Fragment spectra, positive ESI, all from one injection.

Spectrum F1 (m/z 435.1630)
{(435.1636,100.0)(precursor) (419.1544,3.1) (418.1539,12.1) (417.1533,61.9)(C20H26NaO8+ loss of H2O) (404.1435,9.1)(C19H25NaO8+•) (403.1367,56.1)(C19H24NaO8+ loss of CH4O) (389.1614,2.4) (387.1309,3.3) (386.1287,11.6) (385.1265,59.3) (371.1122,3.3) (287.1183,5.6) (285.1088,3.9)(C15H18NaO4+ loss of C5H10O5) (273.1101,2.5)(C14H18NaO4+ loss of C6H10O5) (261.0330,2.9) (259.1255,6.3) (258.1211,3.3) (257.1182,7.2) (243.1350,2.5)(C14H20NaO2+ loss of C6H8O7) (242.1268,2.3) (241.1206,4.1) (229.1240,2.5) (221.0789,2.8)(C10H14NaO4+) (216.1466,3.4) (215.1444,4.5) (213.1302,6.5) (185.1335,2.6) (157.0976,2.3)}
-> Ion C20H28NaO9+, likely [M+Na]+ of C20H28O9; structure open. A better scan would help confirm this. Estimated probability 0.71. RT 3.5 min.

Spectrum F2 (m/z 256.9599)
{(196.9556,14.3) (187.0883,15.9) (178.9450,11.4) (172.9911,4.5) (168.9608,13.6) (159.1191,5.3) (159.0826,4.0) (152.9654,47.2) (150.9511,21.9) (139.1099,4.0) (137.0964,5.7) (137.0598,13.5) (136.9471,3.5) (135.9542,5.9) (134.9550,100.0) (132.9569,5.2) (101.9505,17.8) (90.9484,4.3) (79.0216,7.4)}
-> Reads as inorganic or metal-containing ion. Estimated probability 0.80. RT 0.5 min.

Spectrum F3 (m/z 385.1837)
{(385.1858,100.0)(precursor) (369.1412,16.7) (368.1754,10.0) (367.1738,70.8)(C19H27O7+ loss of H2O) (365.1590,6.7) (349.1602,6.2) (323.1858,14.6)(C18H27O5+ loss of CH2O3) (296.1902,8.2) (295.1894,35.3)(C17H27O4+ loss of C2H2O4) (293.1703,11.2) (249.1478,44.7)(C15H21O3+ loss of C4H8O5) (231.1378,53.5)(C15H19O2+ loss of C4H10O6) (221.1530,21.1)(C14H21O2+ loss of C5H8O6) (204.1435,7.6) (203.1432,70.9)(C14H19O+ loss of C5H10O7) (185.1328,19.8)(C14H17+) (175.1475,55.2)(C13H19+) (161.1318,25.8)(C12H17+) (161.0967,13.3)(C11H13O+) (159.1165,18.1)(C12H15+) (147.1167,17.3)(C11H15+) (147.0799,30.6)(C10H11O+) (145.0996,11.9) (136.0621,16.5) (133.1007,18.7)(C10H13+) (121.0657,7.5) (119.0859,26.3)(C9H11+) (105.0703,11.5)(C8H9+)}
-> Best ion formula, uncertain: C19H29O8+. Estimated probability 0.78. RT 3.3 min.

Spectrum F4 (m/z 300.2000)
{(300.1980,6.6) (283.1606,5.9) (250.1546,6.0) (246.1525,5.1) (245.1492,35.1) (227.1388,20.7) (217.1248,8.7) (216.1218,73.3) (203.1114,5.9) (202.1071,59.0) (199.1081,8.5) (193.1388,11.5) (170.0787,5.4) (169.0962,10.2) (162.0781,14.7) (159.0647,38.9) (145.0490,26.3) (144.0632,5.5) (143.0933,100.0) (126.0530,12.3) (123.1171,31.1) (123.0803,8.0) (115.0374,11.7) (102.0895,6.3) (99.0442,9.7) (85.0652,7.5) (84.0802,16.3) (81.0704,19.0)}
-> By mass alone: 123.1171 C9H15+, 123.0803 C8H11O+, 99.0442 C5H7O2+, 85.0652 C5H9O+, 84.0802 C5H10N+, 81.0704 C6H9+. Possible markers: 84.0802 (lysine or pipecolate immonium). RT 2.7 min.

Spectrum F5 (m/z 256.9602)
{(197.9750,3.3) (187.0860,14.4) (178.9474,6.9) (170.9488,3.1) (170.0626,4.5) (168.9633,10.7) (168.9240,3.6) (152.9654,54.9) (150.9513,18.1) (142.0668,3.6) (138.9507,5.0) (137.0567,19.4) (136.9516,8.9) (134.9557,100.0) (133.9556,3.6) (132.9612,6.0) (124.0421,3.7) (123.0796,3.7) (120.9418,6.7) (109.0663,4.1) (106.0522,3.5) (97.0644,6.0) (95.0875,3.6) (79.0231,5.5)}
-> Reads as inorganic or metal-containing ion. Estimated probability 0.80. RT 0.4 min.

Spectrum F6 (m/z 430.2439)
{(430.2429,11.0)(precursor) (261.1167,2.5) (242.1385,6.8)(C12H20NO4+ loss of C9H16O4) (217.1258,12.2) (216.1226,100.0)(C10H18NO4+) (176.0915,3.8) (160.0670,3.4) (159.0645,27.0)(C7H11O4+ from *CCOC(=O)CCC(=O)OC) (123.1163,15.6)(C9H15+) (115.0380,12.2)(C5H7O3+ from *C(=O)CCC(=O)OC) (102.0913,5.8)(C5H12NO+) (99.0442,3.6) (84.0805,2.2) (81.0703,2.0)}
-> [M+H]+ of C21H35NO8, probably COC(=O)CCC(=O)OCCN1C(C)(C)CC(OC(=O)CCC(=O)OC)CC1(C)C. Class: Carboxylic acids and derivatives. Estimated probability 0.78. RT 2.9 min.
Possible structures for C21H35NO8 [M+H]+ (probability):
- COC(=O)CCC(=O)OCCN1C(C)(C)CC(OC(=O)CCC(=O)OC)CC1(C)C (78%)
- something else (22%)

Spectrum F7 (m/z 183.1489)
{(169.0933,5.4) (139.0402,6.4) (137.0925,5.6) (129.0731,6.4) (123.9850,5.7) (123.0795,37.7)(C8H11O+ loss of C2H8N2) (121.0263,6.4) (113.9606,5.9) (108.0531,10.7) (97.9664,8.6) (91.0535,16.2)(C7H7+ loss of C3H12N2O) (73.0839,8.5) (72.0813,100.0)(C4H10N+ loss of C6H9NO)}
-> Best ion formula, uncertain: C10H19N2O+. A better scan would help confirm this. Estimated probability 0.82. RT 3.3 min.

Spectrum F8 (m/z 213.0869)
{(166.0708,4.9) (165.0653,100.0)(C8H9N2O2+ loss of CH4O2) (161.0495,5.1) (159.0513,5.4) (151.0678,8.0) (149.0846,6.6) (148.0644,15.0) (148.0396,22.9)(C8H6NO2+ loss of CH7NO2) (133.0490,3.8) (132.0572,30.8) (131.0694,16.5) (131.0473,10.7) (130.0646,40.0) (129.0563,10.5) (125.0106,5.4) (119.0720,85.3)(C8H9N+•) (118.0644,47.4)(C8H8N+ loss of CH5NO4) (118.0396,10.7) (117.0579,8.2) (116.0050,7.3) (106.0418,6.8) (104.0607,17.1) (102.0451,15.8) (92.0583,3.5) (92.0244,5.6) (91.0537,11.8)(C7H7+ benzyl/tropylium) (90.0442,14.9) (78.0462,4.4)}
-> [M+H]+ of C9H12N2O4, probably NC(CO)C(O)c1ccc([N+](=O)[O-])cc1. Class: Benzene and substituted derivatives. Estimated probability 0.76. RT 0.5 min.
Possible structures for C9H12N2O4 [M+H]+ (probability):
- NC(CO)C(O)c1ccc([N+](=O)[O-])cc1 (76%)
- something else (24%)

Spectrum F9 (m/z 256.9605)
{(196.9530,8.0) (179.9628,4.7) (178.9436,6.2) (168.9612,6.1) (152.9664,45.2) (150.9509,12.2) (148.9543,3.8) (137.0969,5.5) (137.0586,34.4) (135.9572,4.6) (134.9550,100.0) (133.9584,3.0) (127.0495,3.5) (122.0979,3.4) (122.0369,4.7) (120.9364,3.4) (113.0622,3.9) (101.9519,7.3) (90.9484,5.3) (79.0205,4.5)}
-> Reads as inorganic or metal-containing ion. Estimated probability 0.80. RT 0.5 min.

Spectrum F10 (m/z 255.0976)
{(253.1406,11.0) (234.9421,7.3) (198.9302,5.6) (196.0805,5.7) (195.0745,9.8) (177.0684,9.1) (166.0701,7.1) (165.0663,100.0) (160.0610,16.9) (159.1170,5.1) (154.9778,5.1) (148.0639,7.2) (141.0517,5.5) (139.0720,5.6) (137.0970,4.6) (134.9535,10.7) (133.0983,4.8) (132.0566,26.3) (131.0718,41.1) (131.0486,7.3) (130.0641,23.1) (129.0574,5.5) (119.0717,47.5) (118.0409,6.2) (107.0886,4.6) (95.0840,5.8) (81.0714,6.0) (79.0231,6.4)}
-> By mass alone: 159.1170 C12H15+, 130.0641 C9H8N+. Possible markers: 130.0641 (indole methylene). RT 1.4 min.

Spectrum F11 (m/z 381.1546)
{(303.1217,19.1)(C17H19O5+ loss of C2H6O3) (285.1121,47.8)(C17H17O4+ loss of C2H8O4) (275.1264,16.8)(C16H19O4+ loss of C3H6O4) (259.1328,26.8)(C16H19O3+ loss of C3H6O5) (258.1209,21.3) (257.1166,100.0)(C16H17O3+ loss of C3H8O5) (241.1216,29.5)(C16H17O2+ loss of C3H8O6) (239.1062,37.5)(C16H15O2+ loss of C3H10O6) (231.1370,27.0)(C15H19O2+ loss of C4H6O6) (229.1219,62.7)(C15H17O2+ loss of C4H8O6) (229.0856,15.0)(C14H13O3+ loss of C5H12O5) (215.0700,19.7)(C13H11O3+ loss of C6H14O5) (213.1269,68.7)(C15H17O+ loss of C4H8O7) (211.1106,42.7)(C15H15O+ loss of C4H10O7) (203.1429,15.9)(C14H19O+ loss of C5H6O7) (201.1267,21.3)(C14H17O+ loss of C5H8O7) (191.0332,21.7)(C10H7O4+ loss of C9H18O4) (185.1326,37.0)(C14H17+ loss of C5H8O8) (185.0943,16.1) (183.1165,33.4)(C14H15+ loss of C5H10O8) (175.0401,16.6) (173.0958,18.6)(C12H13O+) (171.0805,28.8)(C12H11O+) (157.1006,39.8)(C12H13+) (155.0846,16.6)(C12H11+) (145.1004,29.4)(C11H13+) (143.0848,25.7)(C11H11+) (131.0856,20.4)(C10H11+)}
-> Ion C19H25O8+, likely [M+H]+ of C19H24O8; structure open. Estimated probability 0.79. RT 3.2 min.

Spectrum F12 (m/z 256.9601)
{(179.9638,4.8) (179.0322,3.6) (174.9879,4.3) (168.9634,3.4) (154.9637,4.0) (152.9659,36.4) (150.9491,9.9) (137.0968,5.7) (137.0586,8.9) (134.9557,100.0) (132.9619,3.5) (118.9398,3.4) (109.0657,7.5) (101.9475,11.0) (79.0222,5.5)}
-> Reads as inorganic or metal-containing ion. Estimated probability 0.80. RT 0.5 min.

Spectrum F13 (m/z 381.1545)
{(303.1223,11.1)(C17H19O5+ loss of C2H6O3) (285.1110,25.0)(C17H17O4+ loss of C2H8O4) (263.1652,13.0) (259.1317,10.7)(C16H19O3+ loss of C3H6O5) (257.1174,100.0)(C16H17O3+ loss of C3H8O5) (241.1217,24.1)(C16H17O2+ loss of C3H8O6) (239.1063,25.0)(C16H15O2+ loss of C3H10O6) (231.1344,13.8) (230.1265,12.0) (229.1221,45.9)(C15H17O2+ loss of C4H8O6) (215.1424,14.5)(C15H19O+ loss of C4H6O7) (215.0677,13.1) (213.1272,41.0)(C15H17O+ loss of C4H8O7) (211.1114,33.6)(C15H15O+ loss of C4H10O7) (203.1420,15.3)(C14H19O+ loss of C5H6O7) (201.1277,18.4)(C14H17O+ loss of C5H8O7) (191.0318,13.8) (185.1311,30.0)(C14H17+ loss of C5H8O8) (183.1157,30.2)(C14H15+ loss of C5H10O8) (183.0809,13.5)(C13H11O+ loss of C6H14O7) (175.0400,15.6) (173.0959,14.0)(C12H13O+) (171.0803,14.4)(C12H11O+) (159.1155,11.4)(C12H15+) (157.1005,21.8)(C12H13+) (156.0916,12.1) (145.0997,18.2) (143.0842,11.4)(C11H11+)}
-> Ion C19H25O8+, likely [M+H]+ of C19H24O8; structure open. Estimated probability 0.78. RT 3.3 min.

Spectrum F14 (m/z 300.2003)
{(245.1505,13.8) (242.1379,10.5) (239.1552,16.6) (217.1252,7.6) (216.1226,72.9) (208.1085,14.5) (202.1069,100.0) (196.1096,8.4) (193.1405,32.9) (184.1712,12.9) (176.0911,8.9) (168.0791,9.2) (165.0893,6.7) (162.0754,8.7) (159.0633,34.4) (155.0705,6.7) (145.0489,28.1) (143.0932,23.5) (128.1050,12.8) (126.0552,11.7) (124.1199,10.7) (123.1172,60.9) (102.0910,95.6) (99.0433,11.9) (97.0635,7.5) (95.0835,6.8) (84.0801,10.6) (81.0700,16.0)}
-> Likely magnesium adduct ion: MgC12H31NO4Na+. Estimated probability 0.56. RT 2.7 min.

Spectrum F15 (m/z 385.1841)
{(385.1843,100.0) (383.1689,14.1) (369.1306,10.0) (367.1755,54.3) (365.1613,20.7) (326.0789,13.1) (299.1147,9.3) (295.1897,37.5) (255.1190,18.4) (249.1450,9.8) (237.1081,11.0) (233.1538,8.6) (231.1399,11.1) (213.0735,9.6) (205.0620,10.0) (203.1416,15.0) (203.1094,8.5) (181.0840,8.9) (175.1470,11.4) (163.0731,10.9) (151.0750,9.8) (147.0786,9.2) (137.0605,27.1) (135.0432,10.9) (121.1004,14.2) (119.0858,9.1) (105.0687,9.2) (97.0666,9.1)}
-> Best ion formula, uncertain: C19H29O8+. A better scan would help confirm this. RT 3.4 min.

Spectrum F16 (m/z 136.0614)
{(136.0619,80.6)(precursor) (125.0098,7.1) (120.0360,9.9) (119.0343,100.0)(C5H3N4+ loss of NH3) (109.0505,16.2)(C4H5N4+ loss of HCN) (104.0147,11.3) (95.0101,11.6) (94.0381,5.3) (92.0236,28.7)(C4H2N3+ loss of CH4N2) (86.9916,6.2) (86.0004,5.5) (62.9894,6.8)}
-> The ion is C5H6N5+. A better scan would help confirm this. Estimated probability 0.98. RT 0.3 min.

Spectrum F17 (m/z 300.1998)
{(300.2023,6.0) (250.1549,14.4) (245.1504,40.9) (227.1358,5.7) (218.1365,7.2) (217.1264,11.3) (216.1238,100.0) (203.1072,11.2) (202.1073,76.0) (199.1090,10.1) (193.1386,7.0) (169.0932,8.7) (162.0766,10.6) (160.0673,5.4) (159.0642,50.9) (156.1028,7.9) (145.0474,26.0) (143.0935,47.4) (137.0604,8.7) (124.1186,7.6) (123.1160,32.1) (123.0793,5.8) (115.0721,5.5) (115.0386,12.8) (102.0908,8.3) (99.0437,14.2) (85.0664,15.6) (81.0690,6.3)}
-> By mass alone: 123.1160 C9H15+, 81.0690 C6H9+. RT 2.6 min.

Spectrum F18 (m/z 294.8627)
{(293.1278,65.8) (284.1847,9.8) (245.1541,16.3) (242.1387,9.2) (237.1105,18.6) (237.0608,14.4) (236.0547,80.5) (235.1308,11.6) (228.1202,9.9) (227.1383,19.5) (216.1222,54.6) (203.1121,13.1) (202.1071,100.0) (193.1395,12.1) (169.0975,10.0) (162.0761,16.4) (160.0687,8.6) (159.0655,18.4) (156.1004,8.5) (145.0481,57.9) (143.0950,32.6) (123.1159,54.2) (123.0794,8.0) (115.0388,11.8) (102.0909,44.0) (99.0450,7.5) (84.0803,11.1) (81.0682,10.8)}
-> By mass alone: 84.0803 C5H10N+. RT 3.1 min.

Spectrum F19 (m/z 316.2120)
{(316.2131,37.8)(precursor) (217.1270,8.9) (216.1229,100.0)(C10H18NO4+ loss of C6H12O) (177.0915,3.0) (176.0918,27.2)(C7H14NO4+ loss of C9H16O) (160.0677,2.8) (159.0636,52.9) (149.0595,10.6)(C9H9O2+ loss of C7H21NO3) (144.0649,10.6)(C6H10NO3+ loss of C10H20O2) (130.9805,2.2) (126.0545,5.0)(C6H8NO2+ loss of C10H22O3) (124.1188,3.0) (123.1176,4.5) (115.0386,12.2)(C5H7O3+) (105.0333,3.6) (102.0907,4.3)(C5H12NO+) (100.0446,3.5) (99.0434,15.4)(C5H7O2+) (85.0656,6.1) (84.0808,2.9)}
-> [M+H]+ of C16H29NO5; best candidate, uncertain: COC(=O)CCC(=O)OCCN1C(C)(C)CC(O)CC1(C)C. Estimated probability 0.51. RT 1.6 min.
Possible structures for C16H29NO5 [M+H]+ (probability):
- COC(=O)CCC(=O)OCCN1C(C)(C)CC(O)CC1(C)C (51%)
- C=C(CC(=O)OC)OOCCN1C(C)(C)CC(O)CC1(C)C (6%)
- COC(=O)CCC(=O)OCCN1C(C)(C)CCC(O)C1(C)C (3%)
- something else (40%)

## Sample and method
Species: Tetracladium marchalianum
Instrument: impact HD
Preparation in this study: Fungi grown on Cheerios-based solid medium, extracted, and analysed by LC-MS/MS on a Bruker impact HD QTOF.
Medium: Cheerios-based medium
Material: fungal culture extract
Data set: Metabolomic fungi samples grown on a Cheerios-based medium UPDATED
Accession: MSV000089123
